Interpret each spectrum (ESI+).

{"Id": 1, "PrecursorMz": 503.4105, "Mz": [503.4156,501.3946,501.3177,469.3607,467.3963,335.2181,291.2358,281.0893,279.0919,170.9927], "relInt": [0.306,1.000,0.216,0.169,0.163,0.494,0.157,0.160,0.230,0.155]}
Composition C32H55O4+; not identified further. A better scan would help confirm this. Eluted at 5.2 min.

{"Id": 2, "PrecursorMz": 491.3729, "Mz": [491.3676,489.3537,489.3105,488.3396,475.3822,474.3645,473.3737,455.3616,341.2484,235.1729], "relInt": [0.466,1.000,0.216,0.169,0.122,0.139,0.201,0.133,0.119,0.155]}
Ion formula probably C30H51O5+. Eluted at 5.2 min.

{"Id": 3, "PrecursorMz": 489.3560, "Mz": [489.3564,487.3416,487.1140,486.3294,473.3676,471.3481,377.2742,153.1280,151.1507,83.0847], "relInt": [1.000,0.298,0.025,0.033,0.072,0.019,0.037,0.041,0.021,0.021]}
Composition C30H49O5+; not identified further. A better scan would help confirm this. Eluted at 5.1 min.

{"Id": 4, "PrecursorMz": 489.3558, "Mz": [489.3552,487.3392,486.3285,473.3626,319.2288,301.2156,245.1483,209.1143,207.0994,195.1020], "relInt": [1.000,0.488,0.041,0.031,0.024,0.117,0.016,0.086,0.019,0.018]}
Ion formula probably C30H49O5+. A better scan would help confirm this. Eluted at 5.3 min.

{"Id": 5, "PrecursorMz": 487.4008, "Mz": [485.3231,473.3713,455.3578,299.2587,282.2522,281.2484,264.2419,263.2354,171.1393,153.1271], "relInt": [0.775,0.223,0.186,1.000,0.248,0.984,0.212,0.197,0.354,0.466], "label": ["","","","C18H35O3+","","C18H33O2+","","C18H31O+","C10H19O2+","C10H17O+"]}
Ion formula probably C28H55O6+. (p = 0.55). Eluted at 5.2 min.

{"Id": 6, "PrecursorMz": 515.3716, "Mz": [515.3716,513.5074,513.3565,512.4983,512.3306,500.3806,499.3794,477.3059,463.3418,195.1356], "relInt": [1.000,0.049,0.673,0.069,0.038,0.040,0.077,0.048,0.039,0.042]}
Ion formula probably C30H52NaO5+. Another ion of the same compound would help confirm this. Eluted at 5.2 min.

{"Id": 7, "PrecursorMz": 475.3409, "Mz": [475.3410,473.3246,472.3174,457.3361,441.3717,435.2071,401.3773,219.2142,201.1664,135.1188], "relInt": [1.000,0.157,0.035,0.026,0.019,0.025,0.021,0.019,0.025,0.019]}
Ion formula probably C29H47O5+. A better scan would help confirm this. Eluted at 5.1 min.

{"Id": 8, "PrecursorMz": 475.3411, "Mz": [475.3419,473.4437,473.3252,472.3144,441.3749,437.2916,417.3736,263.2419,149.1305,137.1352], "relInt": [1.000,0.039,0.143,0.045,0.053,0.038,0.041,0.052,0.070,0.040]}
Ion formula probably C29H47O5+. A better scan would help confirm this. Eluted at 5.2 min.

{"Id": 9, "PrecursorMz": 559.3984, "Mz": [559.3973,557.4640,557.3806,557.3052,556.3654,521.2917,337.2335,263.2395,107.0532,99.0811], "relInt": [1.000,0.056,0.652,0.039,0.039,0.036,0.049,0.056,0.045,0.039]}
Ion formula probably C32H56NaO6+. Another ion of the same compound would help confirm this. Eluted at 5.2 min.

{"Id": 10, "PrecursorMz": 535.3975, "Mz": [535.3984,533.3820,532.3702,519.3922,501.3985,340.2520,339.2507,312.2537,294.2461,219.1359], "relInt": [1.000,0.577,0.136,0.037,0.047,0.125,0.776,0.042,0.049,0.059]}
Ion formula probably C32H55O6+. A better scan would help confirm this. Eluted at 5.2 min.

{"Id": 11, "PrecursorMz": 453.3590, "Mz": [418.3447,417.3374,415.3532,392.3643,391.3721,391.3514,389.3448,375.3272,291.2710,279.2295], "relInt": [0.127,0.497,0.228,0.180,0.197,0.175,1.000,0.131,0.216,0.154], "label": ["","C27H45O3+ loss of 2 H2O","","","","","C26H45O2+ loss of CH2O2 + H2O","C25H43O2+ loss of C2H6O3","C20H35O+","C18H31O2+"]}
Ion formula probably C27H49O5+. (p = 0.64). Eluted at 5.1 min.

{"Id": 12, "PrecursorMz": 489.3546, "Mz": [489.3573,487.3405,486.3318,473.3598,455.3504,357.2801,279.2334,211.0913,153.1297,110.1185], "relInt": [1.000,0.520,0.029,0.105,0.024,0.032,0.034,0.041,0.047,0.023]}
Composition C30H49O5+; not identified further. A better scan would help confirm this. Eluted at 5.1 min.

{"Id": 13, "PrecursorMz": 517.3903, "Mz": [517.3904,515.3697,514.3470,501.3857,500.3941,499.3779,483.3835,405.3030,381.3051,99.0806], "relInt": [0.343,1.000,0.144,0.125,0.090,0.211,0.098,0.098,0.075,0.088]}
Ion formula probably C32H53O5+. A better scan would help confirm this. Eluted at 5.2 min.

{"Id": 14, "PrecursorMz": 535.3979, "Mz": [535.3966,533.3824,532.3709,520.4116,517.3921,501.3864,341.2545,340.2541,339.2501,337.2319], "relInt": [1.000,0.296,0.069,0.033,0.067,0.033,0.037,0.119,0.670,0.036], "label": ["C32H55O6+ (precursor)","","","","C32H53O5+ loss of H2O","","","","C20H35O4+",""]}
Ion formula probably C32H55O6+. A better scan would help confirm this. (p = 0.75). Eluted at 5.3 min.

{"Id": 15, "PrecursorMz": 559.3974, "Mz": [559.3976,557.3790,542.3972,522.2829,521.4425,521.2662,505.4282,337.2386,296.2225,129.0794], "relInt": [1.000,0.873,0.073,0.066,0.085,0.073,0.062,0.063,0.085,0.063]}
Ion formula probably C32H56NaO6+. Another ion of the same compound would help confirm this. Eluted at 5.1 min.

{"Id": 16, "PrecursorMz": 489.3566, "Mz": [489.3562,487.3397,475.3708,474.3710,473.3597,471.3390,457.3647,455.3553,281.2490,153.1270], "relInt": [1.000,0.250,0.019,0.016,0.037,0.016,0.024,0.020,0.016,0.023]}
Composition C30H49O5+; not identified further. A better scan would help confirm this. Eluted at 5.1 min.

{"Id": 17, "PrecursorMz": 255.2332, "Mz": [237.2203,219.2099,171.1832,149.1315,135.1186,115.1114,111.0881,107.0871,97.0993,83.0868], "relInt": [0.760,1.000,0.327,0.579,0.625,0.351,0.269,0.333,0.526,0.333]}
Composition C16H31O2+; not identified further. Eluted at 5.2 min.

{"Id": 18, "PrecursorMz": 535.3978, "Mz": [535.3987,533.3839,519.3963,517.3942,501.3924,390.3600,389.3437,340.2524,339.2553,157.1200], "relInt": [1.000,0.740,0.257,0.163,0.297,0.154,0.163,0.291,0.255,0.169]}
Ion formula probably C32H55O6+. A better scan would help confirm this. Eluted at 5.2 min.

{"Id": 19, "PrecursorMz": 393.3017, "Mz": [376.2933,375.2903,359.2976,358.2829,357.2798,347.2964,339.2638,333.2770,315.2671,277.2169], "relInt": [0.284,0.693,0.322,0.284,1.000,0.467,0.216,0.542,0.373,0.218], "label": ["","C24H39O3+ loss of H2O","","","C24H37O2+ loss of 2 H2O","C23H39O2+ loss of CH2O2","","C22H37O2+ loss of C2H4O2","C22H35O+ loss of C2H6O3","C18H29O2+"]}
Composition C24H41O4+; not identified further. A better scan would help confirm this. (p = 0.92). Eluted at 5.1 min.

{"Id": 20, "PrecursorMz": 281.2495, "Mz": [263.2372,245.2250,203.1787,155.1420,147.1175,125.1346,111.1153,95.0870,83.0841,81.0688], "relInt": [1.000,0.296,0.273,0.211,0.352,0.264,0.845,0.317,0.308,0.217], "label": ["C18H31O+ loss of H2O","C18H29+ loss of 2 H2O","C15H23+ loss of C3H10O2","C10H19O+","C11H15+","","C8H15+","C7H11+","C6H11+","C6H9+"]}
A weak lead: FA 18:2, C18H32O2, [M+H]+. (p = 0.51). Eluted at 5.3 min.

{"Id": 21, "PrecursorMz": 281.2485, "Mz": [263.2355,245.2286,189.1641,149.1347,147.1196,111.1162,109.0986,97.1005,83.0851,81.0687], "relInt": [0.792,1.000,0.256,0.269,0.252,0.446,0.282,0.952,0.542,0.359], "label": ["C18H31O+ loss of H2O","C18H29+ loss of 2 H2O","","","","C8H15+","","C7H13+","C6H11+","C6H9+"]}
A weak lead: FA 18:2, C18H32O2, [M+H]+. (p = 0.54). Eluted at 5.3 min.

{"Id": 22, "PrecursorMz": 453.3588, "Mz": [451.2298,418.3430,417.3354,415.3575,415.3334,401.3530,391.3582,389.3430,279.2305,95.0860], "relInt": [0.156,0.218,0.373,0.220,0.180,0.154,0.230,1.000,0.199,0.228], "label": ["","","C27H45O3+ loss of 2 H2O","","","","C26H47O2+ loss of CH2O3","C26H45O2+ loss of CH2O2 + H2O","C18H31O2+","C7H11+"]}
Ion formula probably C27H49O5+. (p = 0.80). Eluted at 5.1 min.

{"Id": 23, "PrecursorMz": 487.3995, "Mz": [485.3218,445.3604,299.2590,281.2441,263.2383,179.1413,171.1395,153.1284,135.1165,125.1334], "relInt": [1.000,0.212,0.564,0.641,0.504,0.229,0.628,0.504,0.242,0.234], "label": ["","","C18H35O3+","","C18H31O+","C12H19O+","C10H19O2+","C10H17O+","C10H15+","C9H17+"]}
C28H55O6+; most likely C28H54O6 as [M+H]+. No structure assigned. A better scan would help confirm this. (p = 0.91). Eluted at 5.2 min.

{"Id": 24, "PrecursorMz": 535.3971, "Mz": [535.3985,533.3840,533.3237,532.3726,517.3914,515.3741,340.2546,339.2506,219.1354,163.1482], "relInt": [1.000,0.369,0.062,0.027,0.036,0.031,0.163,0.657,0.026,0.025], "label": ["C32H55O6+ (precursor)","","","","C32H53O5+ loss of H2O","","","C20H35O4+","",""]}
Ion formula probably C32H55O6+. A better scan would help confirm this. (p = 0.75). Eluted at 5.3 min.

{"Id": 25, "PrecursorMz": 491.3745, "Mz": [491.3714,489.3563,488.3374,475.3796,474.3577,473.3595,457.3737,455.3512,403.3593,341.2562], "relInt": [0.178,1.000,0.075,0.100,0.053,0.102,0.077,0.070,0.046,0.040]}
Composition C30H51O5+; not identified further. Eluted at 5.2 min.

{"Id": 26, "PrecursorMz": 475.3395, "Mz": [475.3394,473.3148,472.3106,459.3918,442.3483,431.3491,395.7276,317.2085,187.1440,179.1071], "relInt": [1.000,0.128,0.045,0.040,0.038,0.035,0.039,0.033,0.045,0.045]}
Ion formula probably C29H47O5+. A better scan would help confirm this. Eluted at 5.1 min.

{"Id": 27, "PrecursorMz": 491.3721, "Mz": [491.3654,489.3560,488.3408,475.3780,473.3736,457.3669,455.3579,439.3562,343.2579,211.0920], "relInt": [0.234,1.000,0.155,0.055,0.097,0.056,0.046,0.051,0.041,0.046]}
Ion formula probably C30H51O5+. Eluted at 5.1 min.

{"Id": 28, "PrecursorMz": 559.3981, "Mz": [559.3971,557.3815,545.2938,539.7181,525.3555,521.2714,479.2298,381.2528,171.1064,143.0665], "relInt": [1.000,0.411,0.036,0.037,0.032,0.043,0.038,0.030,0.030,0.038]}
Ion formula probably C32H56NaO6+. Another ion of the same compound would help confirm this. Eluted at 5.1 min.

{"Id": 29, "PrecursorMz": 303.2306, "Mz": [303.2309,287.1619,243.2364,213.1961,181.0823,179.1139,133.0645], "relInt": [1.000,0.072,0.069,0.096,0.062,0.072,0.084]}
Composition C18H32NaO2+; not identified further. Another ion of the same compound would help confirm this. Eluted at 5.2 min.

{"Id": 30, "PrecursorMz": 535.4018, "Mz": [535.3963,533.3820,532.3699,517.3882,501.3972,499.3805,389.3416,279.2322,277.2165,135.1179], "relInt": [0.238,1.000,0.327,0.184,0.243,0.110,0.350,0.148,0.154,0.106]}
Ion formula probably C32H55O6+. A better scan would help confirm this. Eluted at 5.1 min.

{"Id": 31, "PrecursorMz": 537.4142, "Mz": [535.4059,520.4055,519.4034,502.4004,501.3921,499.3762,483.3943,389.3424,293.2488,279.2345], "relInt": [0.469,0.412,1.000,0.416,0.634,0.319,0.295,0.751,0.315,0.586], "label": ["","","C32H55O5+ loss of H2O","","C32H53O4+ loss of 2 H2O","","","C26H45O2+","C19H33O2+","C18H31O2+"]}
Ion formula probably C32H57O6+. A better scan would help confirm this. (p = 0.70). Eluted at 5.1 min.

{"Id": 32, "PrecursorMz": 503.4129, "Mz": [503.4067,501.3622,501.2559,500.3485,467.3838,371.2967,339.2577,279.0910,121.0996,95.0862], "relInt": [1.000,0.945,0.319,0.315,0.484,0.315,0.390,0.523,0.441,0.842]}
Composition C32H55O4+; not identified further. A better scan would help confirm this. Much of the strong signal is not assigned to this ion. Eluted at 5.2 min.

{"Id": 33, "PrecursorMz": 453.3621, "Mz": [451.3340,451.2999,435.3523,417.3382,415.3616,391.3614,389.3446,291.2686,279.2300,263.2308], "relInt": [0.252,0.318,0.262,0.510,0.243,0.592,1.000,0.505,0.189,0.216], "label": ["","","","C27H45O3+ loss of 2 H2O","","C26H47O2+ loss of CH2O3","C26H45O2+ loss of CH2O2 + H2O","C20H35O+","C18H31O2+",""]}
Ion formula probably C27H49O5+. A better scan would help confirm this. (p = 0.79). Eluted at 5.1 min.
Chance of each structure for C27H48O5 [M+H]+: 5% 5alpha-cholestan-3beta,6alpha,8beta,15alpha,24S-triol, CC(C)C(O)CCC(C)C1CC(O)C2C1(C)CCC1C3(C)CCC(O)CC3C(O)CC12O; 4% CC(CO)CCCC(C)C1CC(O)C2C3CC(O)C4(O)CC(O)CCC4(C)C3CCC12C; 3% CC(C)CCCC(C)C1CCC2C3CC(O)C4(O)CC(O)CC(O)C4(C)C3C(O)CC12C; 88% something else

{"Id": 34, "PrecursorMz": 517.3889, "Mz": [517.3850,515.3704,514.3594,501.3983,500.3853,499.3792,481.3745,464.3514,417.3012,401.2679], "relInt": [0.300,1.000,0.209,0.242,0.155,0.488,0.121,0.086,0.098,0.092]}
Ion formula probably C32H53O5+. Eluted at 5.2 min.

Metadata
Organism: Homo sapiens
MS platform: maXis
Preparation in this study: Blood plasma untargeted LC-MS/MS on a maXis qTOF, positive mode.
Clinical group: after antibiotics
Treatment: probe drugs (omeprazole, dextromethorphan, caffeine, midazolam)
Method: LC-MS/MS positive mode maXis
Material: blood plasma
Time: 005 min after dosing
Title: INN - Drug Metabolism Blood
